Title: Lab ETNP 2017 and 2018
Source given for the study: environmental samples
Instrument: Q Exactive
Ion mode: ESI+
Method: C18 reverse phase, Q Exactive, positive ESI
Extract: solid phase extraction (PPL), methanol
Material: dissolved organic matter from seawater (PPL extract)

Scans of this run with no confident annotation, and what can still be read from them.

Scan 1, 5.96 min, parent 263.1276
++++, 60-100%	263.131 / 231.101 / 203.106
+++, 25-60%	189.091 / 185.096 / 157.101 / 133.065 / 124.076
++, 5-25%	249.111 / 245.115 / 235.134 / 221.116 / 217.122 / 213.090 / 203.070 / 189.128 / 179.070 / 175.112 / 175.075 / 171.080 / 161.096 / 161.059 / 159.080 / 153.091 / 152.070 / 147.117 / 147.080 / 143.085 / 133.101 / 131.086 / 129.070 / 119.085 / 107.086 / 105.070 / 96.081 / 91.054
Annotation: Precursor loses CH4O to 231.101, CH2O2 to 217.122, C2H4O2 to 203.106. By mass alone: 157.101 C12H13+, 153.091 C9H13O2+, 147.117 C11H15+, 143.085 C11H11+, 133.101 C10H13+, 131.086 C10H11+, 129.070 C10H9+, 124.076 C7H10NO+, 119.085 C9H11+, 107.086 C8H11+, 105.070 C8H9+, 96.081 C6H10N+, 91.054 C7H7+.

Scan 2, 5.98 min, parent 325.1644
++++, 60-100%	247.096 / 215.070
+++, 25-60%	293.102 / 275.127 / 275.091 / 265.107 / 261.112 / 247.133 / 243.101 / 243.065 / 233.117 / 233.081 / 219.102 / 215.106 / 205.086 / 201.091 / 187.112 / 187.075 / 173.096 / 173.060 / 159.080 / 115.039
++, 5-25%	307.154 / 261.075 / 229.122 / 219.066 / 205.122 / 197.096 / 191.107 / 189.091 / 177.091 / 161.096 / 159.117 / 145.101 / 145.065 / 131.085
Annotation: C17H25O6+; most likely C17H24O6 as [M+H]+. No structure assigned. (p = 0.84).
Peak assignments: 115.039: C5H7O3+; 131.085: C10H11+; 145.065: C10H9O+; 145.101: C11H13+; 159.080: C11H11O+; 159.117: C12H15+; 161.096: C11H13O+; 173.060: C11H9O2+; 173.096: C12H13O+; 177.091: C11H13O2+; 187.112: C13H15O+; 189.091: C12H13O2+; 191.107: C12H15O2+; 197.096: C14H13O+; 205.086: C12H13O3+; 205.122: C13H17O2+; 215.106: C14H15O2+; 219.102: C13H15O3+; 229.122: C15H17O2+; 233.117: C14H17O3+; 243.101: C15H15O3+; 247.096: C14H15O4+; 247.133: C15H19O3+; 261.112: C15H17O4+; 265.107: C14H17O5+; 275.127: C16H19O4+; 307.154: C17H23O5+

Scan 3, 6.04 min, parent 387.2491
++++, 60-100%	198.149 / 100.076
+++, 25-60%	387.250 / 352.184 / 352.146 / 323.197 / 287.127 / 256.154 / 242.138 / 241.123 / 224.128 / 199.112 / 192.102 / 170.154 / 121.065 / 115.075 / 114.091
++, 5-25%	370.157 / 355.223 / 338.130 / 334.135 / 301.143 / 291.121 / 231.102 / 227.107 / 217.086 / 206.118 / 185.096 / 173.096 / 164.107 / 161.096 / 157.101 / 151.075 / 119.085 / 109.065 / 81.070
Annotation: C19H35N2O6+; most likely C19H34N2O6 as [M+H]+. No structure assigned. A better scan would help confirm this. (p = 0.90).
Peak assignments: 81.070: C6H9+; 100.076: C5H10NO+; 109.065: C7H9O+; 114.091: C6H12NO+; 115.075: C6H11O2+; 119.085: C9H11+; 121.065: C8H9O+; 151.075: C9H11O2+; 157.101: C12H13+; 161.096: C11H13O+; 164.107: C10H14NO+; 170.154: C10H20NO+; 173.096: C12H13O+; 185.096: C13H13O+; 192.102: C11H14NO2+; 198.149: C11H20NO2+; 199.112: C14H15O+; 206.118: C12H16NO2+; 224.128: C12H18NO3+; 241.123: C16H17O2+; 242.138: C12H20NO4+; 256.154: C13H22NO4+; 323.197: C17H27N2O4+; 355.223: C18H31N2O5+; 387.250: precursor

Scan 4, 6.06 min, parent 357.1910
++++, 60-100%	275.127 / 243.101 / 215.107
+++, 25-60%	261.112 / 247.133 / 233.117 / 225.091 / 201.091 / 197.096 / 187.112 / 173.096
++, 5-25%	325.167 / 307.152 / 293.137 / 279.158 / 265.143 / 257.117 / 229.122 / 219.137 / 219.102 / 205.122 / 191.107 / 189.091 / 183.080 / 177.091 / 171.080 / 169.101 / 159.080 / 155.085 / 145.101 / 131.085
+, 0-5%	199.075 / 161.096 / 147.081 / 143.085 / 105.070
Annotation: C18H29O7+; most likely C18H28O7 as [M+H]+. No structure assigned. (p = 0.88).
Peak assignments: 105.070: C8H9+; 131.085: C10H11+; 143.085: C11H11+; 145.101: C11H13+; 147.081: C10H11O+; 155.085: C12H11+; 159.080: C11H11O+; 161.096: C11H13O+; 169.101: C13H13+; 171.080: C12H11O+; 173.096: C12H13O+; 177.091: C11H13O2+; 183.080: C13H11O+; 187.112: C13H15O+; 189.091: C12H13O2+; 191.107: C12H15O2+; 205.122: C13H17O2+; 219.137: C14H19O2+; 225.091: C15H13O2+; 229.122: C15H17O2+; 243.101: C15H15O3+; 247.133: C15H19O3+; 257.117: C16H17O3+; 261.112: C15H17O4+; 265.143: C15H21O4+; 275.127: C16H19O4+; 279.158: C16H23O4+; 293.137: C16H21O5+

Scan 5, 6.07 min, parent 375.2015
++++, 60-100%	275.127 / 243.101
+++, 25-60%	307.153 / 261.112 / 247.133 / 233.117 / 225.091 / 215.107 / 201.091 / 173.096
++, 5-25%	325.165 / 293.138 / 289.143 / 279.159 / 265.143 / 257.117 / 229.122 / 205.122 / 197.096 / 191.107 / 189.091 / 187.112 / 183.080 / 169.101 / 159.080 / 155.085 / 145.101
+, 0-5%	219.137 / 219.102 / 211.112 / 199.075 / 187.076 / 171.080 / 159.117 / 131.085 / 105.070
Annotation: C18H31O8+; most likely C18H30O8 as [M+H]+. No structure assigned. (p = 0.88).
Peak assignments: 131.085: C10H11+; 145.101: C11H13+; 155.085: C12H11+; 159.080: C11H11O+; 169.101: C13H13+; 171.080: C12H11O+; 173.096: C12H13O+; 183.080: C13H11O+; 187.112: C13H15O+; 189.091: C12H13O2+; 191.107: C12H15O2+; 197.096: C14H13O+; 199.075: C13H11O2+; 201.091: C13H13O2+; 205.122: C13H17O2+; 229.122: C15H17O2+; 243.101: C15H15O3+; 247.133: C15H19O3+; 257.117: C16H17O3+; 261.112: C15H17O4+; 265.143: C15H21O4+; 275.127: C16H19O4+; 279.159: C16H23O4+; 289.143: C17H21O4+; 293.138: C16H21O5+; 307.153: C17H23O5+; 325.165: C17H25O6+

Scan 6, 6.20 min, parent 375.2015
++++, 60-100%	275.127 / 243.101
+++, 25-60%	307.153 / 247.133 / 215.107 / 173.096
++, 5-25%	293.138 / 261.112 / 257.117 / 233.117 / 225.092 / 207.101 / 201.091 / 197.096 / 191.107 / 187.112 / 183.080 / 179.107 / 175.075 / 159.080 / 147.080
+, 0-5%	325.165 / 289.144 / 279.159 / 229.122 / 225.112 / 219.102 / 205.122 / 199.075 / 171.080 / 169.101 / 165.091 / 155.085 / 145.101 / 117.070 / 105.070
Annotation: C18H31O8+; most likely C18H30O8 as [M+H]+. No structure assigned. (p = 0.88).
Peak assignments: 147.080: C10H11O+; 155.085: C12H11+; 159.080: C11H11O+; 173.096: C12H13O+; 175.075: C11H11O2+; 179.107: C11H15O2+; 183.080: C13H11O+; 187.112: C13H15O+; 191.107: C12H15O2+; 197.096: C14H13O+; 199.075: C13H11O2+; 201.091: C13H13O2+; 205.122: C13H17O2+; 229.122: C15H17O2+; 243.101: C15H15O3+; 247.133: C15H19O3+; 257.117: C16H17O3+; 261.112: C15H17O4+; 275.127: C16H19O4+; 279.159: C16H23O4+; 293.138: C16H21O5+; 307.153: C17H23O5+; 325.165: C17H25O6+

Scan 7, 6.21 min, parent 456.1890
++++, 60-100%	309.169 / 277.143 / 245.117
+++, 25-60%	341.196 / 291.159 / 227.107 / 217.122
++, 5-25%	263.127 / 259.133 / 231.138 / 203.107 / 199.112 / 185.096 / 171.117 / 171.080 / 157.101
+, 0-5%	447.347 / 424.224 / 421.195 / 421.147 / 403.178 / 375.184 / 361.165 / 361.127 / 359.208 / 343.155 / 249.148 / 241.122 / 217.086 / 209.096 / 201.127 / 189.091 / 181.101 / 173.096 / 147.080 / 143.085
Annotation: By mass alone: 171.117 C13H15+, 157.101 C12H13+.

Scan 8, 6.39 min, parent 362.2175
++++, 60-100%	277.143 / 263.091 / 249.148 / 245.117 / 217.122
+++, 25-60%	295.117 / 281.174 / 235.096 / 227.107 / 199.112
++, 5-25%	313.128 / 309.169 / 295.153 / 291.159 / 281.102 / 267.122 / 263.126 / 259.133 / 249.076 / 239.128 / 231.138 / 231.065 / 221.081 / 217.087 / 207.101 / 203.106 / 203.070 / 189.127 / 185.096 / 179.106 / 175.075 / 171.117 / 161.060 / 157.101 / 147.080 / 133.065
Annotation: [M+NH4]+ of C17H28O7; a weak lead is Xylaric acid C, COCC1(O)CCC(C(C)C)C(C=C(CO)C(=O)O)C1C(=O)OC or something close to it. (p = 0.50).
Peak assignments: 133.065: C9H9O+; 147.080: C10H11O+; 157.101: C12H13+; 161.060: C10H9O2+; 171.117: C13H15+; 175.075: C11H11O2+; 179.106: C11H15O2+; 185.096: C13H13O+; 189.127: C13H17O+; 199.112: C14H15O+; 217.122: C14H17O2+; 231.138: C15H19O2+; 245.117: C15H17O3+; 249.148: C15H21O3+; 259.133: C16H19O3+; 267.122: C14H19O5+; 277.143: C16H21O4+; 281.174: C16H25O4+; 291.159: C17H23O4+; 295.153: C16H23O5+; 309.169: C17H25O5+
Possible structures for C17H28O7 [M+NH4]+ (probability): Xylaric acid C, COCC1(O)CCC(C(C)C)C(C=C(CO)C(=O)O)C1C(=O)OC 10%; something else 90%

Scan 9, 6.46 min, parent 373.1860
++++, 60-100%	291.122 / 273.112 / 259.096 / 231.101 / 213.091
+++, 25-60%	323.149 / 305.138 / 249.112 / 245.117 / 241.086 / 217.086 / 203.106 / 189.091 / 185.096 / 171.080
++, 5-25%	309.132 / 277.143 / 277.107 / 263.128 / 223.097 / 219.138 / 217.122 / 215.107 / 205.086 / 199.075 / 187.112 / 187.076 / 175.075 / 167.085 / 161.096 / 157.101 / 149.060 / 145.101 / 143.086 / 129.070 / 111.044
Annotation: C18H29O8+; most likely C18H28O8 as [M+H]+. No structure assigned. (p = 0.75).
Peak assignments: 111.044: C6H7O2+; 129.070: C10H9+; 143.086: C11H11+; 145.101: C11H13+; 149.060: C9H9O2+; 157.101: C12H13+; 161.096: C11H13O+; 167.085: C13H11+; 171.080: C12H11O+; 175.075: C11H11O2+; 185.096: C13H13O+; 187.076: C12H11O2+; 187.112: C13H15O+; 189.091: C12H13O2+; 199.075: C13H11O2+; 203.106: C13H15O2+; 205.086: C12H13O3+; 219.138: C14H19O2+; 223.097: C12H15O4+; 241.086: C15H13O3+; 245.117: C15H17O3+; 259.096: C15H15O4+; 263.128: C15H19O4+; 273.112: C16H17O4+; 277.107: C15H17O5+; 277.143: C16H21O4+; 291.122: C16H19O5+; 305.138: C17H21O5+; 309.132: C16H21O6+; 323.149: C17H23O6+

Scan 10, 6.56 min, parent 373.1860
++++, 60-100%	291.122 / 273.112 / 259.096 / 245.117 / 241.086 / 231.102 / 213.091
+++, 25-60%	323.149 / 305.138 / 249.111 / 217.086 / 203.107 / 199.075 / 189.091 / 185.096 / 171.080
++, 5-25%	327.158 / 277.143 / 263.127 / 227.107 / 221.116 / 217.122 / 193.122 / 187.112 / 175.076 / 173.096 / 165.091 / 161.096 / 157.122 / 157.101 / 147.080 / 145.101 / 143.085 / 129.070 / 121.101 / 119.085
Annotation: C18H29O8+; most likely C18H28O8 as [M+H]+. No structure assigned. (p = 0.75).
Peak assignments: 119.085: C9H11+; 121.101: C9H13+; 129.070: C10H9+; 143.085: C11H11+; 145.101: C11H13+; 147.080: C10H11O+; 157.101: C12H13+; 157.122: C9H17O2+; 161.096: C11H13O+; 165.091: C10H13O2+; 171.080: C12H11O+; 173.096: C12H13O+; 175.076: C11H11O2+; 185.096: C13H13O+; 187.112: C13H15O+; 189.091: C12H13O2+; 193.122: C12H17O2+; 199.075: C13H11O2+; 203.107: C13H15O2+; 227.107: C15H15O2+; 241.086: C15H13O3+; 245.117: C15H17O3+; 259.096: C15H15O4+; 263.127: C15H19O4+; 273.112: C16H17O4+; 277.143: C16H21O4+; 291.122: C16H19O5+; 305.138: C17H21O5+; 323.149: C17H23O6+

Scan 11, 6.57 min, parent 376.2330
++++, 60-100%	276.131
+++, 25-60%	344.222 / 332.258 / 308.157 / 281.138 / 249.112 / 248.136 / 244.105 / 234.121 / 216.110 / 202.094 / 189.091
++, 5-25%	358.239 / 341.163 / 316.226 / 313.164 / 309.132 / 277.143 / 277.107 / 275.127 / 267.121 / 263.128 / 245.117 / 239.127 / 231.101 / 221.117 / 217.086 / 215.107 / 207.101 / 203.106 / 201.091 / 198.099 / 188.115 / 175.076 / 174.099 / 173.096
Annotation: Unknown.

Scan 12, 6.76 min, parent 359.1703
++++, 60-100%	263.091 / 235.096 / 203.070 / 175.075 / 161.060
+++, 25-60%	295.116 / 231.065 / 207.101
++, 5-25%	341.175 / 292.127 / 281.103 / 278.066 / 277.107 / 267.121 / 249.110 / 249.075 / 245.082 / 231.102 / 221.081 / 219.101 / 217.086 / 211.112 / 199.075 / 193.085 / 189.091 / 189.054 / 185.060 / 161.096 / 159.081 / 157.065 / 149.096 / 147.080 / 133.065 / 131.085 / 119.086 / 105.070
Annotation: C17H27O8+; most likely C17H26O8 as [M+H]+. No structure assigned. A better scan would help confirm this. (p = 0.83).
Peak assignments: 105.070: C8H9+; 119.086: C9H11+; 131.085: C10H11+; 133.065: C9H9O+; 147.080: C10H11O+; 149.096: C10H13O+; 157.065: C11H9O+; 159.081: C11H11O+; 161.060: C10H9O2+; 161.096: C11H13O+; 175.075: C11H11O2+; 185.060: C12H9O2+; 189.054: C11H9O3+; 189.091: C12H13O2+; 193.085: C11H13O3+; 207.101: C12H15O3+; 211.112: C15H15O+; 231.102: C14H15O3+; 245.082: C14H13O4+; 263.091: C14H15O5+; 277.107: C15H17O5+; 281.103: C14H17O6+; 295.116: C15H19O6+

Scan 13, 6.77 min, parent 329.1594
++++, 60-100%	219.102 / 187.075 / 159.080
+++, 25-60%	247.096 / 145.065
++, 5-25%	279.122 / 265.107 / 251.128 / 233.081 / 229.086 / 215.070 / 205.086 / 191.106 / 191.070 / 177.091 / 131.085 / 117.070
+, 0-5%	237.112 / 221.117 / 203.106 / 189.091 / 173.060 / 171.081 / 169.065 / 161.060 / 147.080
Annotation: C16H25O7+; most likely C16H24O7 as [M+H]+. No structure assigned. (p = 0.98).
Peak assignments: 117.070: C9H9+; 131.085: C10H11+; 145.065: C10H9O+; 159.080: C11H11O+; 173.060: C11H9O2+; 177.091: C11H13O2+; 191.106: C12H15O2+; 215.070: C13H11O3+; 219.102: C13H15O3+; 229.086: C14H13O3+; 233.081: C13H13O4+; 247.096: C14H15O4+; 251.128: C14H19O4+; 265.107: C14H17O5+; 279.122: C15H19O5+

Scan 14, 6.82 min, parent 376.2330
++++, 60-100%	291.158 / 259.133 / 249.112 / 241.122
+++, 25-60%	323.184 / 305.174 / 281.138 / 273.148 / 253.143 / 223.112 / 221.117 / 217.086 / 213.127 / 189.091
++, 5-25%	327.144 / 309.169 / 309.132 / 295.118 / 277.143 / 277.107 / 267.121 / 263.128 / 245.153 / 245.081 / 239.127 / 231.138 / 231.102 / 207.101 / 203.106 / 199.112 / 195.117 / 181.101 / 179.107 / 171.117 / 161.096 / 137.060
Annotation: Likely calcium adduct ion: CaC13H37N4O4Na+. (p = 0.67)

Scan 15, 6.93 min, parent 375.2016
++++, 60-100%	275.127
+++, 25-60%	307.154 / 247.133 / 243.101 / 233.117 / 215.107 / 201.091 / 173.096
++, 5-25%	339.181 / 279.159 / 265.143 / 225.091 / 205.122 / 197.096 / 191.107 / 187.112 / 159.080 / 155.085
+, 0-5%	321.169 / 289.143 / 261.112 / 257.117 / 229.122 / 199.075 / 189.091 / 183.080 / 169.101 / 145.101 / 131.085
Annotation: C18H31O8+; most likely C18H30O8 as [M+H]+. No structure assigned. (p = 0.88).
Peak assignments: 155.085: C12H11+; 159.080: C11H11O+; 169.101: C13H13+; 173.096: C12H13O+; 183.080: C13H11O+; 187.112: C13H15O+; 191.107: C12H15O2+; 197.096: C14H13O+; 201.091: C13H13O2+; 205.122: C13H17O2+; 243.101: C15H15O3+; 247.133: C15H19O3+; 257.117: C16H17O3+; 265.143: C15H21O4+; 275.127: C16H19O4+; 279.159: C16H23O4+; 307.154: C17H23O5+; 339.181: C18H27O6+

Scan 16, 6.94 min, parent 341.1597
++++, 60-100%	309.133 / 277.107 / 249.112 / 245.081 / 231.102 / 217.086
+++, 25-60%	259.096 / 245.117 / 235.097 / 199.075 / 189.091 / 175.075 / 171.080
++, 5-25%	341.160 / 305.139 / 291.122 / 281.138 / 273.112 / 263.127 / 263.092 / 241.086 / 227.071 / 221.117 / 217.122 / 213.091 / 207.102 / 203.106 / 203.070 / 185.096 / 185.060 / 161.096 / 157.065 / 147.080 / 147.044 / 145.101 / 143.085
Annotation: C17H25O7+; most likely C17H24O7 as [M+H]+. No structure assigned. (p = 0.98).
Peak assignments: 143.085: C11H11+; 145.101: C11H13+; 147.044: C9H7O2+; 147.080: C10H11O+; 157.065: C11H9O+; 161.096: C11H13O+; 171.080: C12H11O+; 175.075: C11H11O2+; 185.060: C12H9O2+; 185.096: C13H13O+; 189.091: C12H13O2+; 203.106: C13H15O2+; 207.102: C12H15O3+; 213.091: C14H13O2+; 217.122: C14H17O2+; 221.117: C13H17O3+; 227.071: C14H11O3+; 231.102: C14H15O3+; 235.097: C13H15O4+; 241.086: C15H13O3+; 245.081: C14H13O4+; 245.117: C15H17O3+; 249.112: C14H17O4+; 259.096: C15H15O4+; 263.092: C14H15O5+; 263.127: C15H19O4+; 273.112: C16H17O4+; 277.107: C15H17O5+; 281.138: C15H21O5+; 291.122: C16H19O5+; 305.139: C17H21O5+; 309.133: C16H21O6+; 341.160: precursor
